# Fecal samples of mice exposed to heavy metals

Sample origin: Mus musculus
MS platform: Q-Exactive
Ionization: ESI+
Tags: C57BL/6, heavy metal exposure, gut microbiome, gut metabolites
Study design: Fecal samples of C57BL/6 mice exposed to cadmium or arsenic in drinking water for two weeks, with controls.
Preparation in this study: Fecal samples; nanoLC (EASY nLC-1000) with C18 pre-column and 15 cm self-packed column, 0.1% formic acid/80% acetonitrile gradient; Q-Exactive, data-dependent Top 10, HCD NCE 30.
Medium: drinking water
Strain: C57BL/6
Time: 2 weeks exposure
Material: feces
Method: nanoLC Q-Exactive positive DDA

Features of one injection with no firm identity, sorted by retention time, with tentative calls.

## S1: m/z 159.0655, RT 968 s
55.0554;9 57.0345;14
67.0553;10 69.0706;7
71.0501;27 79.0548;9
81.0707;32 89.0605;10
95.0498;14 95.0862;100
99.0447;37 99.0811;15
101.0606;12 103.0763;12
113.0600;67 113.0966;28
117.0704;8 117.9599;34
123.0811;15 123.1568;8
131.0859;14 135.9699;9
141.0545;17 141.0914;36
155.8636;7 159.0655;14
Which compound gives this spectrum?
Composition C7H11O4+; not identified further. Confidence 1.00.
Peak formulas, by exact mass: 55.0554 C4H7+; 57.0345 C3H5O+; 67.0553 C5H7+; 69.0706 C5H9+; 71.0501 C4H7O+; 79.0548 C6H7+; 81.0707 C6H9+; 89.0605 C4H9O2+; 95.0498 C6H7O+; 99.0447 C5H7O2+; 101.0606 C5H9O2+; 103.0763 C5H11O2+; 113.0600 C6H9O2+; 141.0545 C7H9O3+; 159.0655 C7H11O4+ precursor

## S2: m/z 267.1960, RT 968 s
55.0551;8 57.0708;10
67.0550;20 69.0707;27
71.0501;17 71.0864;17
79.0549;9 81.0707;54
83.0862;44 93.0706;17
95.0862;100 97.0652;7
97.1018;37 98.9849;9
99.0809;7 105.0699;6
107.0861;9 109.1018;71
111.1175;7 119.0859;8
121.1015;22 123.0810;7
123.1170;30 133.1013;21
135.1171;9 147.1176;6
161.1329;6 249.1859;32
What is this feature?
A weak lead: FA 16:2;O2, C16H28O4, [M+H-H2O]+. Confidence 0.50.
Peak formulas, by exact mass: 55.0551 C4H7+; 57.0708 C4H9+; 67.0550 C5H7+; 69.0707 C5H9+; 71.0501 C4H7O+; 71.0864 C5H11+; 79.0549 C6H7+; 81.0707 C6H9+; 83.0862 C6H11+; 93.0706 C7H9+; 95.0862 C7H11+; 97.0652 C6H9O+; 97.1018 C7H13+; 99.0809 C6H11O+; 105.0699 C8H9+; 107.0861 C8H11+; 109.1018 C8H13+; 111.1175 C8H15+; 119.0859 C9H11+; 121.1015 C9H13+; 123.0810 C8H11O+; 123.1170 C9H15+; 133.1013 C10H13+; 135.1171 C10H15+; 147.1176 C11H15+; 161.1329 C12H17+; 249.1859 C16H25O2+

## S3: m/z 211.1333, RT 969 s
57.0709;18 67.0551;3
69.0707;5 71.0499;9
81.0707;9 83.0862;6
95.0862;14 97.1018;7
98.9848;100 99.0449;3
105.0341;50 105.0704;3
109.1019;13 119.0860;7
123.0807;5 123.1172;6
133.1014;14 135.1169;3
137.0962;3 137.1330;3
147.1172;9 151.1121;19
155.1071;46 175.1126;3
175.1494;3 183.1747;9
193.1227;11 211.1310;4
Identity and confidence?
C12H19O3+; most likely C12H18O3 as [M+H]+. No structure assigned. Confidence 0.92.
Candidates for C12H18O3 [M+H]+, with the chance of each: Jasmonic acid, CCC=CCC1C(=O)CCC1CC(=O)O: 0.17; 2-(3-hydroxy-1-adamantyl)acetic acid, O=C(O)CC12CC3CC(CC(O)(C3)C1)C2: 0.05; none of these: 0.78
Peak formulas, by exact mass: 57.0709 C4H9+; 69.0707 C5H9+; 71.0499 C4H7O+; 81.0707 C6H9+; 83.0862 C6H11+; 95.0862 C7H11+; 97.1018 C7H13+; 105.0341 C7H5O+; 109.1019 C8H13+; 119.0860 C9H11+; 123.0807 C8H11O+; 123.1172 C9H15+; 133.1014 C10H13+; 147.1172 C11H15+; 151.1121 C10H15O+; 155.1071 C9H15O2+; 193.1227 C12H17O2+

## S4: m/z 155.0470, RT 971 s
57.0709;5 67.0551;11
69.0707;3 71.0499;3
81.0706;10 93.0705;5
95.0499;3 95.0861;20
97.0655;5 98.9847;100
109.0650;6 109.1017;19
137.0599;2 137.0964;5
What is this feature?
Mass differences fit C4H8 to 98.9847. By mass alone: 67.0551 C5H7+, 57.0709 C4H9+. Tentative formulas, best first: C4H12O4P+ (score 0.40, explains 29%). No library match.

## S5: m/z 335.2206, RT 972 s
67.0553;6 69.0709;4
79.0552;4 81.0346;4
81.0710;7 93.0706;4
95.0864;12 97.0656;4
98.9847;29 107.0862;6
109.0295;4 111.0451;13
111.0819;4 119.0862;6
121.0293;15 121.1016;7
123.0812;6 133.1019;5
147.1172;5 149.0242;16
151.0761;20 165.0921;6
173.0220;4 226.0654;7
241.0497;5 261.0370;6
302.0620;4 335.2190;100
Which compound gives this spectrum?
By mass alone: 147.1172 C11H15+, 133.1019 C10H13+, 121.1016 C9H13+, 119.0862 C9H11+, 111.0819 C7H11O+, 111.0451 C6H7O2+, 109.0295 C6H5O2+, 107.0862 C8H11+, 97.0656 C6H9O+, 95.0864 C7H11+, 93.0706 C7H9+, 81.0710 C6H9+, 81.0346 C5H5O+, 79.0552 C6H7+, 69.0709 C5H9+, 67.0553 C5H7+. No confident formula. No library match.

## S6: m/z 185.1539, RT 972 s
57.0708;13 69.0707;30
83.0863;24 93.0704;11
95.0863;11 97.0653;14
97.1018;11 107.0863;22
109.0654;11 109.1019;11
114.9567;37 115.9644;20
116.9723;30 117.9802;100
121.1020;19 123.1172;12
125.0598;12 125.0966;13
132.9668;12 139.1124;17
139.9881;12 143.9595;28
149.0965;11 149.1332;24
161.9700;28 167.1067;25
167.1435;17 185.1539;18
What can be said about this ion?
C11H21O2+; most likely C11H20O2 as [M+H]+. No structure assigned. Some main peaks are unassigned, so the spectrum may be mixed.

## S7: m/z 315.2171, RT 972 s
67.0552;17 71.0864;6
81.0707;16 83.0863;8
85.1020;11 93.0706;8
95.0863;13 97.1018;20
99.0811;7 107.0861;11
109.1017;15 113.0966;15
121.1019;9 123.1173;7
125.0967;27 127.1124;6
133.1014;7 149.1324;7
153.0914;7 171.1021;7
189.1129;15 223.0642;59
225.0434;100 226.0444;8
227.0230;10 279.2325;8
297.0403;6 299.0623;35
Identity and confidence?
Reads as magnesium adduct ion (MgC16H34NOCl+). Confidence 0.96.

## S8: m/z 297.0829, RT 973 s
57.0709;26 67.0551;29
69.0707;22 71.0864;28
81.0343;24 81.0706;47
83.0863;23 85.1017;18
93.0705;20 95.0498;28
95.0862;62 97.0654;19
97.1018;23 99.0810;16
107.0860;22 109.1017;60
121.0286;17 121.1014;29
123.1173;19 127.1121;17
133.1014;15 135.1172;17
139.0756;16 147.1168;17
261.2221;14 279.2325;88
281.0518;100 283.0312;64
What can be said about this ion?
Likely metal adduct ion. This scan alone may not settle the call. Confidence 0.78.

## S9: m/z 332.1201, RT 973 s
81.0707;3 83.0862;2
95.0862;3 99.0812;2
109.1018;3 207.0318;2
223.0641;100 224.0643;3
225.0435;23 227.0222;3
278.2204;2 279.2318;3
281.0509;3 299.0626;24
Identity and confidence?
Likely siloxane background ion. Confidence 0.95.

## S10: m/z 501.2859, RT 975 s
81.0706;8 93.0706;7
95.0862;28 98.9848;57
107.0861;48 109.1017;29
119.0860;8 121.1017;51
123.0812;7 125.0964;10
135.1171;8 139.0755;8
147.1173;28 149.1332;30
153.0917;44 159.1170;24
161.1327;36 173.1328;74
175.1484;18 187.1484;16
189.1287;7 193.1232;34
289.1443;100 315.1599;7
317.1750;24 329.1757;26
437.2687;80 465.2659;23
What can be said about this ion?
Mass differences fit 2 H2O to 465.2659. Tentative formulas, best first: C29H41O7+ (score 0.62, explains 94%). Assuming C29H41O7+: fragment formulas: 465.2659 C29H37O5+, 437.2687 C28H37O4+, 329.1757 C20H25O4+, 317.1750 C19H25O4+, 315.1599 C19H23O4+, 289.1443 C17H21O4+, 193.1232 C12H17O2+, 189.1287 C13H17O+, 187.1484 C14H19+, 175.1484 C13H19+, 173.1328 C13H17+, 161.1327 C12H17+, 159.1170 C12H15+, 153.0917 C9H13O2+, 149.1332 C11H17+, 147.1173 C11H15+, 139.0755 C8H11O2+, 135.1171 C10H15+, 125.0964 C8H13O+, 123.0812 C8H11O+, 121.1017 C9H13+, 119.0860 C9H11+, 109.1017 C8H13+, 107.0861 C8H11+, 95.0862 C7H11+, 93.0706 C7H9+, 81.0706 C6H9+. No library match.

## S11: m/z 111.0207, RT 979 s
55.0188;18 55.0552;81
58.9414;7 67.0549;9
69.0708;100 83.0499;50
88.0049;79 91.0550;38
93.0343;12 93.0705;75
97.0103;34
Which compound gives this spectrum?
By mass alone: 55.0188 C3H3O+. No confident formula. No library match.

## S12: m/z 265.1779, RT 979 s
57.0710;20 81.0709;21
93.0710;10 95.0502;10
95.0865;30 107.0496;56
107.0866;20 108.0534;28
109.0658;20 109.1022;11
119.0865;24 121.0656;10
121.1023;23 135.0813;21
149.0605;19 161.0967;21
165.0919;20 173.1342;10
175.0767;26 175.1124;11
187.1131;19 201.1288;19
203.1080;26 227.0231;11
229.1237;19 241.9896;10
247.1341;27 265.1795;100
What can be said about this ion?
Ion formula probably C14H26NaO3+. Confidence 0.81.
Peak formulas, by exact mass: 57.0710 C4H9+; 81.0709 C6H9+; 93.0710 C7H9+; 95.0502 C6H7O+; 95.0865 C7H11+; 107.0496 C7H7O+; 107.0866 C8H11+; 109.0658 C7H9O+; 109.1022 C8H13+; 119.0865 C9H11+; 121.0656 C8H9O+; 121.1023 C9H13+; 135.0813 C9H11O+; 173.1342 C13H17+; 265.1795 C14H26NaO3+ precursor

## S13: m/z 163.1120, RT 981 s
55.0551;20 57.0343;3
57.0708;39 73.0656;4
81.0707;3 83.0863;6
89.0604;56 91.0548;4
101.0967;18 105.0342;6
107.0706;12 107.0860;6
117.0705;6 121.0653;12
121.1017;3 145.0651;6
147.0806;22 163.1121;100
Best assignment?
Composition C11H15O+; not identified further. Confidence 0.97.
Peak formulas, by exact mass: 55.0551 C4H7+; 57.0343 C3H5O+; 57.0708 C4H9+; 73.0656 C4H9O+; 81.0707 C6H9+; 83.0863 C6H11+; 91.0548 C7H7+; 105.0342 C7H5O+; 107.0860 C8H11+; 117.0705 C9H9+; 121.0653 C8H9O+; 121.1017 C9H13+; 147.0806 C10H11O+; 163.1121 C11H15O+ precursor

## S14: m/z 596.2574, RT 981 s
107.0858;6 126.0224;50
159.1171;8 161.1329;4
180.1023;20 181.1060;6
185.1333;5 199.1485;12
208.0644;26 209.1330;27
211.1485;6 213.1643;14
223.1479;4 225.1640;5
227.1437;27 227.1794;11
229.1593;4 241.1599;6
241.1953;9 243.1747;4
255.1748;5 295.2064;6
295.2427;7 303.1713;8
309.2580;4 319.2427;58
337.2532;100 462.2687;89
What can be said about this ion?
Tentatively 3-Sulfocholyltaurine, CC(CCC(=O)NCCS(=O)(=O)O)C1CCC2C3C(O)CC4CC(OS(=O)(=O)O)CCC4(C)C3CC(O)C12C or a related isomer (C26H45NO10S2, [M+H]+). Likely class: Steroids and steroid derivatives. Confidence 0.52.
Candidates for C26H45NO10S2 [M+H]+, with the chance of each: 3-Sulfocholyltaurine, CC(CCC(=O)NCCS(=O)(=O)O)C1CCC2C3C(O)CC4CC(OS(=O)(=O)O)CCC4(C)C3CC(O)C12C: 0.40; CC(CCC(=O)NCCS(=O)(=O)O)C1CCC2C3C(OS(=O)(=O)O)CC4CC(O)CCC4(C)C3CC(O)C12C: 0.13; CC(CCC(=O)NCCS(=O)(=O)O)C1CCC2C3C(OS(=O)(=O)O)C(O)C4CC(O)CCC4(C)C3CCC12C: 0.06; none of these: 0.41
Peak formulas, by exact mass: 107.0858 C8H11+; 126.0224 C2H8NO3S+; 159.1171 C12H15+; 161.1329 C12H17+; 180.1023 C10H14NO2+; 185.1333 C14H17+; 199.1485 C15H19+; 208.0644 C7H14NO4S+; 209.1330 C16H17+; 211.1485 C16H19+; 213.1643 C16H21+; 223.1479 C17H19+; 225.1640 C17H21+; 227.1437 C16H19O+; 227.1794 C17H23+; 229.1593 C16H21O+; 241.1599 C17H21O+; 241.1953 C18H25+; 255.1748 C18H23O+; 295.2064 C21H27O+; 295.2427 C22H31+; 309.2580 C23H33+; 319.2427 C24H31+; 337.2532 C24H33O+

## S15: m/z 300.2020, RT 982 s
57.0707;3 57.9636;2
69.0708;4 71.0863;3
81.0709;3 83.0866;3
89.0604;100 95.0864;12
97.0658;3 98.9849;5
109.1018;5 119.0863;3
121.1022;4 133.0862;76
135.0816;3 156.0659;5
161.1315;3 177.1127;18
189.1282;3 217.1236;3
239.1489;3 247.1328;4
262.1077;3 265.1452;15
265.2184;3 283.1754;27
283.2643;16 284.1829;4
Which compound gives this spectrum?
Likely Hexaethylene glycol, OCCOCCOCCOCCOCCOCCO (C12H26O7, [M+NH4]+). Likely class: Organooxygen compounds. Confidence 0.88.
Candidates for C12H26O7 [M+NH4]+, with the chance of each: Hexaethylene glycol, OCCOCCOCCOCCOCCOCCO: 0.88; none of these: 0.12
Peak formulas, by exact mass: 89.0604 C4H9O2+ (*CCOCCO); 95.0864 C7H11+; 109.1018 C8H13+; 121.1022 C9H13+; 133.0862 C6H13O3+ (*CCOCCOCCO); 156.0659 C7H10NO3+; 283.1754 C12H27O7+

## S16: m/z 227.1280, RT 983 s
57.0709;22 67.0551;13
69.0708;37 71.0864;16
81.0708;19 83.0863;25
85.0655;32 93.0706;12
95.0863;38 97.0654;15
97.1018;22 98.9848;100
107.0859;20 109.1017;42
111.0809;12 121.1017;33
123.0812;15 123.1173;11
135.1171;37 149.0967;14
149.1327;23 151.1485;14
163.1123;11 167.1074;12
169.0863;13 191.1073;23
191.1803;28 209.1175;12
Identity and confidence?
C12H19O4+; most likely C12H18O4 as [M+H]+. No structure assigned. Confidence 0.90.
Peak formulas, by exact mass: 57.0709 C4H9+; 67.0551 C5H7+; 69.0708 C5H9+; 71.0864 C5H11+; 81.0708 C6H9+; 83.0863 C6H11+; 85.0655 C5H9O+; 93.0706 C7H9+; 95.0863 C7H11+; 97.0654 C6H9O+; 97.1018 C7H13+; 107.0859 C8H11+; 109.1017 C8H13+; 111.0809 C7H11O+; 121.1017 C9H13+; 123.0812 C8H11O+; 123.1173 C9H15+; 135.1171 C10H15+; 149.0967 C10H13O+; 149.1327 C11H17+; 163.1123 C11H15O+; 167.1074 C10H15O2+; 169.0863 C9H13O3+; 191.1073 C12H15O2+; 209.1175 C12H17O3+

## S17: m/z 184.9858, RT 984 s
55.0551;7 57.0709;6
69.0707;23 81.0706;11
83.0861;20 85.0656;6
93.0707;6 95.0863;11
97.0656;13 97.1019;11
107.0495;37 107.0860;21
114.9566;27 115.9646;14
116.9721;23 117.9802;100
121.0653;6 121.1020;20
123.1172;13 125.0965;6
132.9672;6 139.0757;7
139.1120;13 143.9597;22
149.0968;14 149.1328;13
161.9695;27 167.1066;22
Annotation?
No confident formula. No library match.

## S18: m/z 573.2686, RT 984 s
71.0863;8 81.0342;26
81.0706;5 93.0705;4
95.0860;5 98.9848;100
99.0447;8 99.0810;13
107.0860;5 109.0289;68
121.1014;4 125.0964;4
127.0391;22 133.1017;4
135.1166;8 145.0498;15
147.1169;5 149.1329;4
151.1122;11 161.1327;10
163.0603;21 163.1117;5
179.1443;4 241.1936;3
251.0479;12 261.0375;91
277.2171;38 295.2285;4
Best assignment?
By mass alone: 161.1327 C12H17+, 81.0342 C5H5O+, 71.0863 C5H11+. Tentative formulas, best first: C24H46O13P+ (score 0.14, explains 100%). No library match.

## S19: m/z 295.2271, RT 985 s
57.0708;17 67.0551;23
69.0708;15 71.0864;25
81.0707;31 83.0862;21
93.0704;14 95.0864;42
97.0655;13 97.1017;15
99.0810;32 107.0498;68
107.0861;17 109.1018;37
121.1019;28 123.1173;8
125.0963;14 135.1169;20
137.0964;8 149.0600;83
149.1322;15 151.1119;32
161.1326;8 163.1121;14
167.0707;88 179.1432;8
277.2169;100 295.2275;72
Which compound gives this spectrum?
C18H31O3+; most likely C18H30O3 as [M+H]+. No structure assigned. Confidence 0.85.
Peak formulas, by exact mass: 57.0708 C4H9+; 67.0551 C5H7+; 69.0708 C5H9+; 71.0864 C5H11+; 81.0707 C6H9+; 83.0862 C6H11+; 93.0704 C7H9+; 95.0864 C7H11+; 97.0655 C6H9O+; 97.1017 C7H13+; 99.0810 C6H11O+; 107.0498 C7H7O+; 107.0861 C8H11+; 109.1018 C8H13+; 121.1019 C9H13+; 123.1173 C9H15+; 125.0963 C8H13O+; 135.1169 C10H15+; 137.0964 C9H13O+; 149.0600 C9H9O2+; 149.1322 C11H17+; 151.1119 C10H15O+; 161.1326 C12H17+; 163.1121 C11H15O+; 167.0707 C9H11O3+; 179.1432 C12H19O+; 277.2169 C18H29O2+; 295.2275 C18H31O3+ precursor
